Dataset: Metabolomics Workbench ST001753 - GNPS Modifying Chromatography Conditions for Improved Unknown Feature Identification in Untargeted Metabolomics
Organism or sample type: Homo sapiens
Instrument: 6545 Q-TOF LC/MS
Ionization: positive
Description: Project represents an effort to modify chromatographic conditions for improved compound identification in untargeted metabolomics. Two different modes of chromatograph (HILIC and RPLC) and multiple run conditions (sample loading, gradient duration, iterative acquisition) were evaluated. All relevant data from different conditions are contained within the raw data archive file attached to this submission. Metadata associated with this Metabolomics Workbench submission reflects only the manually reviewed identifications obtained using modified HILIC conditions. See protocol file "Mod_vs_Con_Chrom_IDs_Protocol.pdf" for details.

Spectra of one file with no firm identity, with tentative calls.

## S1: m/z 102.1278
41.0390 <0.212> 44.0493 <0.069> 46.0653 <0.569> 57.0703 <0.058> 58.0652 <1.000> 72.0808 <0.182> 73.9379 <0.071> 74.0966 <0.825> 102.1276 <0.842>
[M+H]+ of C6H15N, probably Triethylamine, CCN(CC)CC. Likely class: Organonitrogen compounds.
Fragment ions: m/z 41.0390 C3H5+ (loss of C3H11N) | m/z 44.0493 C2H6N+ (loss of C4H10) | m/z 46.0653 C2H8N+ (loss of C4H8) | m/z 57.0703 C4H9+ (loss of C2H7N) | m/z 58.0652 C3H8N+ (loss of C3H8) | m/z 72.0808 C4H10N+ (loss of C2H6) | m/z 74.0966 C4H12N+ (loss of C2H4) | m/z 102.1276 C6H16N+ precursor
Candidates for C6H15N [M+H]+, with the chance of each: Triethylamine, CCN(CC)CC, p=80% | something else, p=20%

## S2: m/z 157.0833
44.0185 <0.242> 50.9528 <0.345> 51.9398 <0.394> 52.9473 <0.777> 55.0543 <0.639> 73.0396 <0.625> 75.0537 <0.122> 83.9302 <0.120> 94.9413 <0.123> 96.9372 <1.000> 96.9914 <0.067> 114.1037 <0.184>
Likely inorganic or metal-containing ion.

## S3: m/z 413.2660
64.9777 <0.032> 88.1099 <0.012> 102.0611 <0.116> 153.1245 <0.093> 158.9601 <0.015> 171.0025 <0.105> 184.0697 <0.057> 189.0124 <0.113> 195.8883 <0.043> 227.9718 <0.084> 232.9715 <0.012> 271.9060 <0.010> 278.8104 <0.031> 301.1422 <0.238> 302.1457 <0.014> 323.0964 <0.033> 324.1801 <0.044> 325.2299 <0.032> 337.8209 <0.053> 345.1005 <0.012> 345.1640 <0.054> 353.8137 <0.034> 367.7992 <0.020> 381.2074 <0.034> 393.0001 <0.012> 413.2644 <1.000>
The ion is C24H38NaO4+.

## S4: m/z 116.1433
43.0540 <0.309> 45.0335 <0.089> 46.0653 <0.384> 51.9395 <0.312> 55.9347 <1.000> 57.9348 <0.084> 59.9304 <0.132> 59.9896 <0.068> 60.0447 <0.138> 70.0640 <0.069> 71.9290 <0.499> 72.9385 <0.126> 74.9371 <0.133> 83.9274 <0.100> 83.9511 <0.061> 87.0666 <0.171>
Ion C7H18N+, likely [M+H]+ of C7H17N; structure open. Much of the strong signal is not assigned to this ion.

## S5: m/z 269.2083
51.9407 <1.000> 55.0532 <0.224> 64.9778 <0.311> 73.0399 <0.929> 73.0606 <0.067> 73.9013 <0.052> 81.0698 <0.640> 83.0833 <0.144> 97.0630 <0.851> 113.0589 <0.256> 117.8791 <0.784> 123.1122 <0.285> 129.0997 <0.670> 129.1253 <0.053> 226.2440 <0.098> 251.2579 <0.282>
No formula scored well. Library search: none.

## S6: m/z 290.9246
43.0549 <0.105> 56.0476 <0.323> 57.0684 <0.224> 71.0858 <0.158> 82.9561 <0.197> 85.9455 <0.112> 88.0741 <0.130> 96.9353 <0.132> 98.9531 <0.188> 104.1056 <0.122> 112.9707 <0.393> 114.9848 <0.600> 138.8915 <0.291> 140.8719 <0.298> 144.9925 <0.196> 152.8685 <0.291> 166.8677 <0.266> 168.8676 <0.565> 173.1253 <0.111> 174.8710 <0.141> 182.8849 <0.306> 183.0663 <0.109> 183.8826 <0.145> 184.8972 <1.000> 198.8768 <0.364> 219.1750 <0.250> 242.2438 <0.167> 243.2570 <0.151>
Likely inorganic or metal-containing ion.

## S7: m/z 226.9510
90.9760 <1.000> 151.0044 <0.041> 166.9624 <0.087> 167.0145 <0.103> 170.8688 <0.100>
Likely inorganic or metal-containing ion.

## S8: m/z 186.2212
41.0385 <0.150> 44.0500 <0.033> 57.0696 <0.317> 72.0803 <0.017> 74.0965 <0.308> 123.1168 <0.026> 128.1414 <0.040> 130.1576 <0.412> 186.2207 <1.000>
The ion is C12H28N+. Likely class: Organonitrogen compounds.
Fragment ions: m/z 41.0385 C3H5+ | m/z 44.0500 C2H6N+ | m/z 57.0696 C4H9+ | m/z 72.0803 C4H10N+ | m/z 74.0965 C4H12N+ | m/z 186.2207 C12H28N+ precursor

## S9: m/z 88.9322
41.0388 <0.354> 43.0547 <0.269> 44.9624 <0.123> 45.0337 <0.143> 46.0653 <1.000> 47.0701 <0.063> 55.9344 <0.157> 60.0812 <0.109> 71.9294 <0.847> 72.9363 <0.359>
Reads as iron adduct ion (FeHO2+).

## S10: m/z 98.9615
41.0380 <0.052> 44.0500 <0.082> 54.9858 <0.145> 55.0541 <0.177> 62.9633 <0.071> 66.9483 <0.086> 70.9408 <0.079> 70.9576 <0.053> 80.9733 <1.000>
Likely inorganic or metal-containing ion.

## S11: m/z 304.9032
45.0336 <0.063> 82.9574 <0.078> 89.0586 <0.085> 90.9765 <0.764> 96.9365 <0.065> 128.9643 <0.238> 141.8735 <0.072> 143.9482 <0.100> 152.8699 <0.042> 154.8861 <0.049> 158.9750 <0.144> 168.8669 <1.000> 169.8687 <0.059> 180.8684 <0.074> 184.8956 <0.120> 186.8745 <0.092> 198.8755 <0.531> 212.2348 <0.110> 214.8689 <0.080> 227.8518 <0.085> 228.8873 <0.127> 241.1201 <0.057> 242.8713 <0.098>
Likely inorganic or metal-containing ion.

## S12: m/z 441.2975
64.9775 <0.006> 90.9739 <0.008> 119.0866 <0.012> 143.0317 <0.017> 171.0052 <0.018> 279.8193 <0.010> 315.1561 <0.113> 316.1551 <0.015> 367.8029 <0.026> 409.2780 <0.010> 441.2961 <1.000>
[M+Na]+ of C26H42O4; a weak lead is Diisononyl phthalate, CC(C)CCCCCCOC(=O)c1ccccc1C(=O)OCCCCCCC(C)C or something close to it. This spectrum alone may not be enough to confirm it.
Fragment ions: m/z 143.0317 C4H8NaO4+ | m/z 315.1561 C17H24NaO4+ | m/z 441.2961 C26H42NaO4+ precursor
Candidates for C26H42O4 [M+Na]+, with the chance of each: Diisononyl phthalate, CC(C)CCCCCCOC(=O)c1ccccc1C(=O)OCCCCCCC(C)C, p=37% | Bis(3,5,5-trimethylhexyl) phthalate, CC(CCOC(=O)c1ccccc1C(=O)OCCC(C)CC(C)(C)C)CC(C)(C)C, p=9% | bis(2,4-dimethylheptyl) benzene-1,2-dicarboxylate, CCCC(C)CC(C)COC(=O)c1ccccc1C(=O)OCC(C)CC(C)CCC, p=6% | Dinonyl phthalate, CCCCCCCCCOC(=O)c1ccccc1C(=O)OCCCCCCCCC, p=4% | Di(2,6-dimethyl-4-heptyl) phthalate, CC(C)CC(CC(C)C)OC(=O)c1ccccc1C(=O)OC(CC(C)C)CC(C)C, p=3% | something else, p=41%

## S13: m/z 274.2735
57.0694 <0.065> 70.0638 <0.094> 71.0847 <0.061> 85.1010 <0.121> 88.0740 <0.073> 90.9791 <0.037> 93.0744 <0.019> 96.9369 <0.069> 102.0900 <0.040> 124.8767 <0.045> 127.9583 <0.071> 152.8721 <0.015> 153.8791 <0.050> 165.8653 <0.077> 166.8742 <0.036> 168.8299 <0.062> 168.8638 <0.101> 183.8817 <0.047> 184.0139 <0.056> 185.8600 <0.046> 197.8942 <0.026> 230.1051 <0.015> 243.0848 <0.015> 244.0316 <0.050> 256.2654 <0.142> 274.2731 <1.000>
The ion is C16H36NO2+.

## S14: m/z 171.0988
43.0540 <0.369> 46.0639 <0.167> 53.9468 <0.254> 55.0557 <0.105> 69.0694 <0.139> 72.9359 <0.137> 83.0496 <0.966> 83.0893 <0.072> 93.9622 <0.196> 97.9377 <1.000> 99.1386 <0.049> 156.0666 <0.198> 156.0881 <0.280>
Low-mass fragments fit 43.0540 C3H7+. No formula scored well. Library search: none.

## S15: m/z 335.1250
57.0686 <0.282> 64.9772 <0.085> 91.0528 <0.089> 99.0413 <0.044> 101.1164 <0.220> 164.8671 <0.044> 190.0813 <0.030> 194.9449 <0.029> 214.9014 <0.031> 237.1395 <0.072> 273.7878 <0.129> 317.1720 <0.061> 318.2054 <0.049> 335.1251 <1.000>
Ion formula probably C19H20NaO4+.
